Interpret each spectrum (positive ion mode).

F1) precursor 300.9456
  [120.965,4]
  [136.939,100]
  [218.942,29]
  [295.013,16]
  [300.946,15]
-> Likely inorganic or metal-containing ion. Eluted at 0.5 min.

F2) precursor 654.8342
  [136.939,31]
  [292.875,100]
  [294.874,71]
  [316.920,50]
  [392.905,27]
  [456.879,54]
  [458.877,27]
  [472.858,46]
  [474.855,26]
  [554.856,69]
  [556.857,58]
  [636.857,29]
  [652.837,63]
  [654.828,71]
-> Likely inorganic or metal-containing ion. Eluted at 0.4 min.

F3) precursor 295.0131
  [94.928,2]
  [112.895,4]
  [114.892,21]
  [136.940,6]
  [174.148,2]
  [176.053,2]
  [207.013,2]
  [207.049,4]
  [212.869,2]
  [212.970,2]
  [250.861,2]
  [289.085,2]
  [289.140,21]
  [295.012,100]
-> Likely inorganic or metal-containing ion. This scan alone may not settle the call. Eluted at 0.4 min.

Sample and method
Organism or sample type: Mus musculus
Study design: Mouse dams were fed control, Mediterranean or Western high-fat diets, with or without bisphenol A, before and during pregnancy and lactation. Offspring were weaned onto control diet and their plasma was profiled by untargeted LC-MS at 10 months. The study asks whether prenatal diet affects metabolic programming.
This injection: time: 10 months; treatment: maternal Western high-fat diet, no BPA; material: plasma
Data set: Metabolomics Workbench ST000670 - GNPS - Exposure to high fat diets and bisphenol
